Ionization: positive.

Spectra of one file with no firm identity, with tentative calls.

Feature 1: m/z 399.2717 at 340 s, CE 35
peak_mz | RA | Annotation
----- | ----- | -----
57.0840 | 1 | 
71.0722 | 2 | 
73.9309 | 2 | 
90.0401 | 1 | 
112.0604 | 2 | 
127.0367 | 10 | C4H8NaO3+
157.9868 | 2 | 
164.9903 | 1 | 
177.0317 | 1 | 
209.9184 | 1 | 
213.0737 | 3 | C8H14NaO5+
227.8434 | 2 | 
234.0474 | 3 | 
235.9314 | 2 | 
281.2103 | 2 | 
285.2844 | 1 | 
287.8995 | 1 | 
295.1893 | 3 | C15H28NaO4+
295.2242 | 35 | C16H32NaO3+
381.7702 | 2 | 
399.2711 | 100 | C20H40NaO6+ precursor
Result: Tentative composition C20H40NaO6+.

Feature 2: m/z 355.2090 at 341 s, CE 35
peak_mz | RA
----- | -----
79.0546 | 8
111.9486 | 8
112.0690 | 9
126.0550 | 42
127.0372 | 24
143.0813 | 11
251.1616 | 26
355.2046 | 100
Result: Low-mass fragments fit 143.0813 C6H11N2O2+, 126.0550 C6H8NO2+, 79.0546 C6H7+. No confident formula. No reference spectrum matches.

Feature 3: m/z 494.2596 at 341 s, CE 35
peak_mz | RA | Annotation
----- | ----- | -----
69.0341 | 100 | C4H5O+
87.0447 | 78 | C4H7O2+
98.1370 | 21 | 
102.9642 | 23 | 
131.9057 | 27 | 
149.0190 | 43 | 
155.0706 | 29 | C8H11O3+
173.0813 | 37 | C8H13O4+
236.2562 | 34 | 
Result: C22H40NO11+; most likely C22H36O11 as [M+NH4]+. No structure assigned. Class: Carboxylic acids and derivatives. This scan alone may not settle the call.
Candidates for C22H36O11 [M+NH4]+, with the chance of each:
  CCOC(=O)CC(C)OC(=O)CC(C)OC(=O)CC(C)OC(=O)CC(C)OC(=O)CC(C)O (in silico) 0.17
  something else 0.83

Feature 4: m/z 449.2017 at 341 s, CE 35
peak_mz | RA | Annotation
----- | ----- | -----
65.0522 | 5 | 
69.0341 | 100 | C4H5O+
87.0445 | 40 | C4H7O2+
99.0515 | 4 | 
105.0546 | 5 | C4H9O3+
120.0804 | 5 | 
123.9654 | 4 | 
155.0704 | 16 | C8H11O3+
173.0816 | 9 | C8H13O4+
233.7984 | 5 | 
344.8954 | 4 | 
362.9504 | 5 | 
393.1824 | 5 | 
Result: Likely CC(O)CC(=O)OC(C)CC(=O)OC(C)CC(=O)OC(C)CC(=O)OC(C)CC(=O)O (C20H32O11, [M+H]+). Class: Carboxylic acids and derivatives.
Candidates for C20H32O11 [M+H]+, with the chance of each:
  CC(O)CC(=O)OC(C)CC(=O)OC(C)CC(=O)OC(C)CC(=O)OC(C)CC(=O)O 0.76
  something else 0.24

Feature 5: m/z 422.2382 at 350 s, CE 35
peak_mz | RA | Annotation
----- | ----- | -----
59.0500 | 15 | C3H7O+
65.0523 | 9 | 
65.0875 | 8 | 
69.0341 | 100 | C4H5O+
77.9072 | 7 | 
87.0446 | 74 | C4H7O2+
101.0601 | 52 | C5H9O2+
112.0602 | 11 | 
119.0707 | 62 | C5H11O3+
119.8596 | 8 | 
135.0727 | 9 | 
136.9828 | 8 | 
155.0710 | 27 | C8H11O3+
173.0818 | 20 | C8H13O4+
197.7797 | 7 | 
205.1070 | 14 | C9H17O5+
209.0665 | 8 | C7H13O7+
233.2486 | 14 | 
299.2593 | 9 | 
422.2408 | 10 | C19H36NO9+ precursor
Result: Tentative composition C19H36NO9+.

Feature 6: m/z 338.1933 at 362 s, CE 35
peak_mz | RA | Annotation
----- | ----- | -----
232.7971 | 1 | 
234.9785 | 1 | 
235.1393 | 1 | 
308.1828 | 5 | C15H27NNaO4+ loss of CH2O
320.1827 | 30 | C16H27NNaO4+ loss of H2O
338.1932 | 100 | C16H29NNaO5+ precursor
Result: Tentative composition C16H29NNaO5+.

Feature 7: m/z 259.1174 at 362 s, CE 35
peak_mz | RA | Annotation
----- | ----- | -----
69.0032 | 3 | 
69.0341 | 100 | C4H5O+
87.0446 | 11 | C4H7O2+
Result: Tentative composition C12H19O6+.
Candidates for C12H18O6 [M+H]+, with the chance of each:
  CC=CC(=O)OCC(O)C(O)COC(=O)C=CC 0.30
  3-[3-[(Z)-but-2-enoyl]oxybutanoyloxy]butanoic acid, CC=CC(=O)OC(C)CC(=O)OC(C)CC(=O)O 0.08
  4,8,12-trimethyl-1,5,9-trioxacyclododecane-2,6,10-trione, CC1CC(=O)OC(C)CC(=O)OC(C)CC(=O)O1 0.07
  C=C(C)C(=O)OCC(O)C(O)COC(=O)C(=C)C 0.06
  something else 0.49

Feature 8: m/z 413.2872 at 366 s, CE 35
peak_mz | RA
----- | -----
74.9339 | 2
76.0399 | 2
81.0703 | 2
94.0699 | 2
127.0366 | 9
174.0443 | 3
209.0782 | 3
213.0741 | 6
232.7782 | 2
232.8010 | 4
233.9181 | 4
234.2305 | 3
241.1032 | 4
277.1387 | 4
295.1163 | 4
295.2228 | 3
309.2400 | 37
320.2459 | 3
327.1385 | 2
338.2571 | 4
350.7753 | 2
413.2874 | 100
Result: Low-mass fragments fit 81.0703 C6H9+, 76.0399 C2H6NO2+. No confident formula. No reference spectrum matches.

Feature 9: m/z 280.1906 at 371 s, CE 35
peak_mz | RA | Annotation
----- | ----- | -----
56.0502 | 8 | C3H6N+
67.0549 | 39 | C5H7+
69.0705 | 8 | C5H9+
74.0606 | 23 | C3H8NO+
79.0548 | 10 | C6H7+
81.0704 | 61 | C6H9+
91.0547 | 10 | C7H7+
93.0703 | 13 | C7H9+
95.0860 | 100 | C7H11+
102.0553 | 57 | C4H8NO2+
105.0702 | 13 | C8H9+
107.0858 | 8 | C8H11+
109.1015 | 28 | C8H13+
119.0857 | 22 | C9H11+
121.1013 | 8 | C9H13+
133.1011 | 12 | C10H13+
135.1167 | 9 | C10H15+
137.1324 | 16 | C10H17+
161.1324 | 31 | C12H17+
179.1429 | 26 | C12H19O+
234.1849 | 24 | C15H24NO+ loss of CH2O2
280.1904 | 56 | C16H26NO3+ precursor
Result: A weak lead: FA 12:2 amide of homoserine lactone, C16H25NO3, [M+H]+.

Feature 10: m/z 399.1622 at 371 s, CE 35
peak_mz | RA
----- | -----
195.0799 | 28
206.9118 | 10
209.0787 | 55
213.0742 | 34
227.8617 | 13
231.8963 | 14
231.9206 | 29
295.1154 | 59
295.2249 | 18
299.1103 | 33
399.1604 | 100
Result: Candidate ion formulas, none certain: C17H28NaO9+ (51% of fragment height). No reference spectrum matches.

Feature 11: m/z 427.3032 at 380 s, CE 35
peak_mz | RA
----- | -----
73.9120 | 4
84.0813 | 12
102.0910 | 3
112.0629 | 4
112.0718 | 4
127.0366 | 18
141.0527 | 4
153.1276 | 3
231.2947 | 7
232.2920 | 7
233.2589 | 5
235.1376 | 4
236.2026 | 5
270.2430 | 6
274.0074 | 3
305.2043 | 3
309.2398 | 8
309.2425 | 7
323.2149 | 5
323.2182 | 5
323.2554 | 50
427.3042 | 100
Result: Low-mass fragments fit 153.1276 C10H17O+, 102.0910 C5H12NO+, 84.0813 C5H10N+. Possible markers: 84.0813 (lysine or pipecolate immonium). No confident formula. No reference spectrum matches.

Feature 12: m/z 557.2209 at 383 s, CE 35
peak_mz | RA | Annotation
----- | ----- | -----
86.0970 | 2 | 
104.1075 | 6 | 
109.0262 | 3 | 
127.0364 | 3 | 
184.0735 | 8 | 
195.0627 | 61 | C8H12NaO4+
213.0732 | 34 | C8H14NaO5+
233.2394 | 2 | 
281.0992 | 95 | C12H18NaO6+
299.1097 | 59 | C12H20NaO7+
367.1358 | 76 | C16H24NaO8+
385.1465 | 40 | C16H26NaO9+
385.2007 | 2 | 
453.1722 | 38 | 
471.1832 | 19 | C20H32NaO11+ loss of C4H6O2
557.2195 | 100 | C24H38NaO13+ precursor
Result: Likely CC(O)CC(=O)OC(C)CC(=O)OC(C)CC(=O)OC(C)CC(=O)OC(C)CC(=O)OC(C)CC(=O)O (C24H38O13, [M+Na]+). Class: Carboxylic acids and derivatives.
Candidates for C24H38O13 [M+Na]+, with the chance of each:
  CC(O)CC(=O)OC(C)CC(=O)OC(C)CC(=O)OC(C)CC(=O)OC(C)CC(=O)OC(C)CC(=O)O 0.79
  something else 0.21

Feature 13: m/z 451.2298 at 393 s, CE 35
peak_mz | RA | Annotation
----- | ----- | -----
183.0626 | 2 | C7H12NaO4+
232.0739 | 1 | 
333.1664 | 1 | 
337.1252 | 1 | 
394.1602 | 1 | 
395.1078 | 1 | 
395.1671 | 14 | C18H28NaO8+ loss of C4H8
407.2373 | 1 | 
451.2293 | 100 | C22H36NaO8+ precursor
Result: Tentative composition C22H36NaO8+. This scan alone may not settle the call.

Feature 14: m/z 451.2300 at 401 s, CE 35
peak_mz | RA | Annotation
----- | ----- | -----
175.0155 | 1 | 
183.0627 | 4 | C7H12NaO4+
309.0952 | 1 | C13H18NaO7+
349.1617 | 1 | C17H26NaO6+
366.1633 | 1 | 
395.0971 | 1 | 
395.1667 | 2 | 
423.2347 | 2 | C21H36NaO7+ loss of CO
451.2293 | 100 | C22H36NaO8+ precursor
Result: Tentative composition C22H36NaO8+.

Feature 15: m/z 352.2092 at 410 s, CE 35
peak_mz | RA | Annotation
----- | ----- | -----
121.1008 | 1 | C9H13+
156.0631 | 1 | C5H11NNaO3+
180.0628 | 1 | C7H11NNaO3+
198.0736 | 1 | C7H13NNaO4+
226.0686 | 3 | C8H13NNaO5+
232.0110 | 1 | 
232.0336 | 1 | 
352.2089 | 100 | C17H31NNaO5+ precursor
Result: Tentative composition C17H31NNaO5+.

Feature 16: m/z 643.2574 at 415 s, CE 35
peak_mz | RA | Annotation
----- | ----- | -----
102.1250 | 22 | 
111.0275 | 20 | 
183.2078 | 23 | 
195.0632 | 42 | C8H12NaO4+
213.0731 | 32 | C8H14NaO5+
233.8534 | 30 | 
241.0074 | 21 | 
281.0997 | 100 | C12H18NaO6+
299.1096 | 69 | C12H20NaO7+
367.1376 | 63 | C16H24NaO8+
385.1477 | 50 | C16H26NaO9+
453.1705 | 30 | 
556.4629 | 24 | 
643.2569 | 88 | C28H44NaO15+ precursor
Result: Likely CC(O)CC(=O)OC(C)CC(=O)OC(C)CC(=O)OC(C)CC(=O)OC(C)CC(=O)OC(C)CC(=O)OC(C)CC(=O)O (C28H44O15, [M+Na]+). Class: Carboxylic acids and derivatives.
Candidates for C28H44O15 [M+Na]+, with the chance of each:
  CC(O)CC(=O)OC(C)CC(=O)OC(C)CC(=O)OC(C)CC(=O)OC(C)CC(=O)OC(C)CC(=O)OC(C)CC(=O)O 0.77
  something else 0.23

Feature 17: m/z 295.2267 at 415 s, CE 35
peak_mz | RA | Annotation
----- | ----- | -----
55.0550 | 24 | C4H7+
67.0549 | 45 | C5H7+
69.0705 | 33 | C5H9+
71.0862 | 39 | C5H11+
79.0549 | 41 | C6H7+
81.0704 | 58 | C6H9+
83.0861 | 20 | C6H11+
91.0548 | 25 | C7H7+
93.0704 | 62 | C7H9+
95.0496 | 31 | C6H7O+
95.0860 | 45 | C7H11+
97.1016 | 25 | C7H13+
99.0809 | 31 | C6H11O+
105.0702 | 19 | C8H9+
107.0859 | 31 | C8H11+
109.1015 | 32 | C8H13+
121.1014 | 25 | C9H13+
151.1116 | 38 | C10H15O+
165.1273 | 24 | C11H17O+
221.1544 | 19 | C14H21O2+ loss of C4H10O
277.2161 | 88 | C18H29O2+ loss of H2O
295.2257 | 100 | C18H31O3+ precursor
Result: A weak lead: FA 18:3;O, C18H30O3, [M+H]+.

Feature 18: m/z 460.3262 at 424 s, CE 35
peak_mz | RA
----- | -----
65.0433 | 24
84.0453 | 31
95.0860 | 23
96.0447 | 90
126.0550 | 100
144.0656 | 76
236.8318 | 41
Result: Low-mass fragments fit 144.0656 C6H10NO3+, 126.0550 C6H8NO2+, 96.0447 C5H6NO+, 95.0860 C7H11+. Candidate ion formulas, none certain: C24H46NO7+ (66% of fragment height). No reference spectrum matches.

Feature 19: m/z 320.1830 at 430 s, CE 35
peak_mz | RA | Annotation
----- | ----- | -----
166.0473 | 5 | C6H9NNaO3+
194.0423 | 3 | C7H9NNaO4+
320.1828 | 100 | C16H27NNaO4+ precursor
Result: C16H27NNaO4+; most likely C16H27NO4 as [M+Na]+. No structure assigned.

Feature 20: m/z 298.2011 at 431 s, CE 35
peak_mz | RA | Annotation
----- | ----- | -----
74.0607 | 22 | C3H8NO+
81.0704 | 35 | C6H9+
91.8777 | 9 | 
95.0858 | 54 | C7H11+
102.0554 | 100 | C4H8NO2+
109.0155 | 7 | 
109.1022 | 9 | C8H13+
119.0857 | 9 | C9H11+
137.1326 | 29 | C10H17+
155.1429 | 15 | C10H19O+
179.0455 | 10 | 
179.1436 | 12 | C12H19O+
Result: A weak lead: FA 12:1;O amide of homoserine lactone, C16H27NO4, [M+H]+.

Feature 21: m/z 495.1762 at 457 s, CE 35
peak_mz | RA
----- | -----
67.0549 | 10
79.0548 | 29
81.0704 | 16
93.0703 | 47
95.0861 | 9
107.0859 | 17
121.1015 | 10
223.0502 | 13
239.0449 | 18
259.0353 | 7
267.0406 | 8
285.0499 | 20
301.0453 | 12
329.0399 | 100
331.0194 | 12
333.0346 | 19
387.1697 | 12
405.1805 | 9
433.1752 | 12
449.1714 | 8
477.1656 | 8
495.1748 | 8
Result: Low-mass fragments fit 121.1015 C9H13+, 107.0859 C8H11+, 95.0861 C7H11+, 93.0703 C7H9+, 81.0704 C6H9+. No confident formula. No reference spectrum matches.

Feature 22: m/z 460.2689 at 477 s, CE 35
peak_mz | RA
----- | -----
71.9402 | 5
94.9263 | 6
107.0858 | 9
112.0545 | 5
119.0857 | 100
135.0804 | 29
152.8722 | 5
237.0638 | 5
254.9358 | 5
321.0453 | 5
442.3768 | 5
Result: Candidate ion formulas, none certain: C26H38NO6+ (57% of fragment height). Assuming C26H38NO6+: fragments: 135.0804 C9H11O+, 119.0857 C9H11+, 107.0858 C8H11+. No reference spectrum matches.
